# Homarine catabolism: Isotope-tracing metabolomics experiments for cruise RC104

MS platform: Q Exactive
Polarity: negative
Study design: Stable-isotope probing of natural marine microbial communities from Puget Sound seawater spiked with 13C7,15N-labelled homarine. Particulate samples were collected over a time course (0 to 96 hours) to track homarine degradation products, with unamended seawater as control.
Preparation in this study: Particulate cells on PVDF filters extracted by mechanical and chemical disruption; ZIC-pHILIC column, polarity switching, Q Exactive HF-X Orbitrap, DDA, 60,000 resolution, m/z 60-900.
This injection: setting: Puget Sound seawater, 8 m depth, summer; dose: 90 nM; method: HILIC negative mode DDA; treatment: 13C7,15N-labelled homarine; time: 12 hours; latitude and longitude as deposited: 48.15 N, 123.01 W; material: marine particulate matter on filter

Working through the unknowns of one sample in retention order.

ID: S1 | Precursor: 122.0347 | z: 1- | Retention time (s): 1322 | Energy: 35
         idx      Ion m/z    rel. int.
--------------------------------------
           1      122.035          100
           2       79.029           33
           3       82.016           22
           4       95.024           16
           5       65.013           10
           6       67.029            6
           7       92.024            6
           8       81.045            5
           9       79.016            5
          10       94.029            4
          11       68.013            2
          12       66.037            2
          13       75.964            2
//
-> Losses from the precursor: HCN to 95.024, CH2O to 92.024, HNCO to 79.029.

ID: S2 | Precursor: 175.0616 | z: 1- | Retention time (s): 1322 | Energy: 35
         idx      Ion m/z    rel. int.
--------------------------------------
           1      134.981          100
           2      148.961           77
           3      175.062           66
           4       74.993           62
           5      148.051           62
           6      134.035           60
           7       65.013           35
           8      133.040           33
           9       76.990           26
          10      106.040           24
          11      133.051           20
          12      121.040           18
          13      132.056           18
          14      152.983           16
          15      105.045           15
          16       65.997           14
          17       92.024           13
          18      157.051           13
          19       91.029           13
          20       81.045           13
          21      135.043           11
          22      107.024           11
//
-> Tentative composition C7H11O5-. Much of the strong signal is not assigned to this ion.

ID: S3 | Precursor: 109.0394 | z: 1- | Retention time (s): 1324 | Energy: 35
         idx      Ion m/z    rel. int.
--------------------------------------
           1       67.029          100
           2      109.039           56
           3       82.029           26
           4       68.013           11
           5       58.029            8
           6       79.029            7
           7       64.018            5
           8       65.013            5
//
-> Losses from the precursor: HCN to 82.029, C2H2O to 67.029.

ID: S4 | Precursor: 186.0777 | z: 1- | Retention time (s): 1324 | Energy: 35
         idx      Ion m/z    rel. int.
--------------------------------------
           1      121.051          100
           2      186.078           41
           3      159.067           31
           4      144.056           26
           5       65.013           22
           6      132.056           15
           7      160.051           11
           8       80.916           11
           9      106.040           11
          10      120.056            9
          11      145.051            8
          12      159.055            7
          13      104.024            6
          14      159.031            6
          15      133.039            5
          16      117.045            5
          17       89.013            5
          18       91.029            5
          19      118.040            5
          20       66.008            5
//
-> Tentative composition C9H8N5-. The call may need more than this one scan.

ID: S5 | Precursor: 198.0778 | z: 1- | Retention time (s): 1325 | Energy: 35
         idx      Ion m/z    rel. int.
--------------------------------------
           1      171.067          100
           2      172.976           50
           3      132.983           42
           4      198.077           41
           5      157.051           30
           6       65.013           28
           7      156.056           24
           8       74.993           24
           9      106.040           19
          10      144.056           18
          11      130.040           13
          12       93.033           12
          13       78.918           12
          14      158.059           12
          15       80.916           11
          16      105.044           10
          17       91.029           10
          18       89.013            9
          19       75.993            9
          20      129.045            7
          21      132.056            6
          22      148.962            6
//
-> Losses from the precursor: HCN to 171.067. Fragments with one fitting formula: 171.067 C8H11O4-.

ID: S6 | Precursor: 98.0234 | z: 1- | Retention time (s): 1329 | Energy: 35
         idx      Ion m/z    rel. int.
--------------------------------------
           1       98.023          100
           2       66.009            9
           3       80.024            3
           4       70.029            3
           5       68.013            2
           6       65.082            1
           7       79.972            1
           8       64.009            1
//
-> Losses from the precursor: CO to 70.029, CH2O to 68.013.

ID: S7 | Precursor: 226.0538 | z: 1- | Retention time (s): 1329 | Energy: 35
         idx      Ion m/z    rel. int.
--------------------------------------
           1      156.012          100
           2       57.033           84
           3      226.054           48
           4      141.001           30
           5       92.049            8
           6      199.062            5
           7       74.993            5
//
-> Tentative composition C10H12NO3S-. The call may need more than this one scan.

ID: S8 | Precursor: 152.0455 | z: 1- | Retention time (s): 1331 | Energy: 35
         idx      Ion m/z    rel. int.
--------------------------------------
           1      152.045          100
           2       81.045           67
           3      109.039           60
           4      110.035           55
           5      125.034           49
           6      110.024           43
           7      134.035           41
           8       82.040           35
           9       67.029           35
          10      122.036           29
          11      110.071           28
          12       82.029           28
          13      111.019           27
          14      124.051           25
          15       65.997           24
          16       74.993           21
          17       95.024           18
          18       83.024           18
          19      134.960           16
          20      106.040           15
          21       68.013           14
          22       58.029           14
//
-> Losses from the precursor: H2O to 134.035, HCN to 125.034, C2H2O to 110.035, HNCO to 109.039. Fragments with one fitting formula: 122.036 C5H4N3O-.

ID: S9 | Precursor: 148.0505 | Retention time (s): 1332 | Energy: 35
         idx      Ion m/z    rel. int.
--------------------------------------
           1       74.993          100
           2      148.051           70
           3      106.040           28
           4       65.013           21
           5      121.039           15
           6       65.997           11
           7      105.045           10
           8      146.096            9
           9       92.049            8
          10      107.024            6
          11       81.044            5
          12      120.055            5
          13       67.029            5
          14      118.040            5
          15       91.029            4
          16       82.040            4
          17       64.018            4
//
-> Losses from the precursor: HCN to 121.039, C2H2O to 106.040, HNCO to 105.045.

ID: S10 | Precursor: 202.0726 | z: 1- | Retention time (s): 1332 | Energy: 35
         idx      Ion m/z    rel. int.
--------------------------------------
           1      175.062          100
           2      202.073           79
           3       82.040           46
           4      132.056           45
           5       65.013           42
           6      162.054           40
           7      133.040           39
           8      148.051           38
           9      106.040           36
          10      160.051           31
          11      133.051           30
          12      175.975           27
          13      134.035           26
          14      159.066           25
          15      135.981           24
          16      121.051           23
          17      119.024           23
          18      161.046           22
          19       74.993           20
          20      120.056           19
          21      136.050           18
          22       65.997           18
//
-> Composition C9H8N5O-; not identified further. This scan alone may not settle the call.

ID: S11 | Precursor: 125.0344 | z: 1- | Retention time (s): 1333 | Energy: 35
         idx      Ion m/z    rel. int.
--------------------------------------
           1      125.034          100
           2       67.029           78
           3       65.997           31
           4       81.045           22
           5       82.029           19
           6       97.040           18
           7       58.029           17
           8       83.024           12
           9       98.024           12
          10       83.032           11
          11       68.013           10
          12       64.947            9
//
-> Losses from the precursor: CO to 97.040, C2H2O to 83.024, HNCO to 82.029, CO2 to 81.045.

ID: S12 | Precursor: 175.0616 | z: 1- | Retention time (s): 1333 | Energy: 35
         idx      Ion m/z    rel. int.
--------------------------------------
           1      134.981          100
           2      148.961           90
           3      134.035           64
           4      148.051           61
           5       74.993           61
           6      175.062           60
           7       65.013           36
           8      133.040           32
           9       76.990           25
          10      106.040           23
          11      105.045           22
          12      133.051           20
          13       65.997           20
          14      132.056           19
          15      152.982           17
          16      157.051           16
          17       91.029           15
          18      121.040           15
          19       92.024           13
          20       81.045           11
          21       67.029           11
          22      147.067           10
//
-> Tentative composition C7H11O5-. Much of the strong signal is not assigned to this ion.

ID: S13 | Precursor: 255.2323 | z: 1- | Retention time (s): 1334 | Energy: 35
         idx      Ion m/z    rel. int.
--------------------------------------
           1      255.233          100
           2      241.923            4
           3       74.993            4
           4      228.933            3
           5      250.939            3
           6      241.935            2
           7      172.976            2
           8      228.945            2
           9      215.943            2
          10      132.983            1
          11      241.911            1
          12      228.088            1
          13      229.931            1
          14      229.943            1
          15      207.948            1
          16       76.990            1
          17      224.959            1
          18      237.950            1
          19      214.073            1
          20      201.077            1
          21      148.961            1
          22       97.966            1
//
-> Composition C16H31O2-; not identified further.

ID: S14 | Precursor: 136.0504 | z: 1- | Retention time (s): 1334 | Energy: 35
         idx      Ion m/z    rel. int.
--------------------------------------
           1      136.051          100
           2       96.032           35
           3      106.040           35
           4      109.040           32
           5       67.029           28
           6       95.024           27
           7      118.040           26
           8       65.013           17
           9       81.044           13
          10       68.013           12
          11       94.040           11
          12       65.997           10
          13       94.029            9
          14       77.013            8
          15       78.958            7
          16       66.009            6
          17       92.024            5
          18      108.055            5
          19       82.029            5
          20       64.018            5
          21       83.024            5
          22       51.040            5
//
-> Losses from the precursor: H2O to 118.040, HCN to 109.040, CH2O to 106.040, C2H2O to 94.040.

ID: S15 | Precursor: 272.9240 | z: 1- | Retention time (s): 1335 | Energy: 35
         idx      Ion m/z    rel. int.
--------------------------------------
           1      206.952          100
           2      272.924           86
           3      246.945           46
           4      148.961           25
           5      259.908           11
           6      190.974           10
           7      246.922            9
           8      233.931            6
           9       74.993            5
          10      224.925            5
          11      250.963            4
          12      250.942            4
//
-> Reads as inorganic or metal-containing ion. Estimated probability 0.80.

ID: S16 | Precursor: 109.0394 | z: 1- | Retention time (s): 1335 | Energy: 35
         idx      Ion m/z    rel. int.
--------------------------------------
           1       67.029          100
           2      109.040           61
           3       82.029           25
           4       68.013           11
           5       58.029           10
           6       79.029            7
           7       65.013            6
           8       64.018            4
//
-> Losses from the precursor: HCN to 82.029, C2H2O to 67.029.

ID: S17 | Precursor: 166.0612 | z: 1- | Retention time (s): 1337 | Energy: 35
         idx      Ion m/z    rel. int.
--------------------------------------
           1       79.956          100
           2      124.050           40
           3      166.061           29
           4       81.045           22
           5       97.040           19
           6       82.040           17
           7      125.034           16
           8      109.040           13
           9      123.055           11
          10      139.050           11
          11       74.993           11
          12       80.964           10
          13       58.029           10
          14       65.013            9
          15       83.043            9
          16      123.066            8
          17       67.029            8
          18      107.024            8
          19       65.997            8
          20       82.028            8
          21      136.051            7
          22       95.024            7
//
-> Losses from the precursor: HCN to 139.050, C2H2O to 124.050, HNCO to 123.055.

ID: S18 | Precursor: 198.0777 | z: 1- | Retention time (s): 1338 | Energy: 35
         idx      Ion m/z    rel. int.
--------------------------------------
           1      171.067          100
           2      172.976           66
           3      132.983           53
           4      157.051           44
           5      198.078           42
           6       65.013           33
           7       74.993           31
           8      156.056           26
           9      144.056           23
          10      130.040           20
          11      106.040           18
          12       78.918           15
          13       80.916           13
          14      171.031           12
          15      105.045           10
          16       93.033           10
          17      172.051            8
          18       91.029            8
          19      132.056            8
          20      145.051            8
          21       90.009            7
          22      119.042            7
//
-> Losses from the precursor: HCN to 171.067. Fragments with one fitting formula: 171.067 C8H11O4-, 157.051 C7H9O4-, 145.051 C6H9O4-.

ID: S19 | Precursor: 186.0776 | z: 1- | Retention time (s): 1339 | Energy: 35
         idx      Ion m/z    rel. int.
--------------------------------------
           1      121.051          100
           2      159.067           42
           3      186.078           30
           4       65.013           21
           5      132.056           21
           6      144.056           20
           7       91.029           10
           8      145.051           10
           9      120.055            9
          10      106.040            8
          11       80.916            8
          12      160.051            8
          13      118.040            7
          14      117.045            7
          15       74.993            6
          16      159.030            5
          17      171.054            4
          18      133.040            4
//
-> Composition C9H8N5-; not identified further. This scan alone may not settle the call.

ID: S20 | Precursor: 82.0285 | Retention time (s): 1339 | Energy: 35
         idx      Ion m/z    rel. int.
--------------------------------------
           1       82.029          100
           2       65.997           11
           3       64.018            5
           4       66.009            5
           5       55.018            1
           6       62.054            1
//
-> Losses from the precursor: H2O to 64.018, HCN to 55.018.

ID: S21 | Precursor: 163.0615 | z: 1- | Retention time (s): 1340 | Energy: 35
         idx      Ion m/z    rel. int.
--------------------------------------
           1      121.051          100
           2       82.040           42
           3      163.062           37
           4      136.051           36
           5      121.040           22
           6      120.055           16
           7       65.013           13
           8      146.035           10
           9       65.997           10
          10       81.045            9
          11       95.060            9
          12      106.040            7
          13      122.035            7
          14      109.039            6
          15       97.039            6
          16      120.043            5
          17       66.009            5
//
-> Tentative composition C7H7N4O-. Another ion of the same compound would help confirm this.

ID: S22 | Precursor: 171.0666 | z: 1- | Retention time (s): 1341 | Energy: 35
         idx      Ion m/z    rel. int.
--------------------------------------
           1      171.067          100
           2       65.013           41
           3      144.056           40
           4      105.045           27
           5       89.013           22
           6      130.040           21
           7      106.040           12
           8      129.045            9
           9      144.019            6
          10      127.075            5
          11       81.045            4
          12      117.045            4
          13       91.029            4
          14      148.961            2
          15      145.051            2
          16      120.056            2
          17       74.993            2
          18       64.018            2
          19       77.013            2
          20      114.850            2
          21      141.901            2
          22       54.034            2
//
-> Tentative composition C9H7N4-. The call may need more than this one scan.
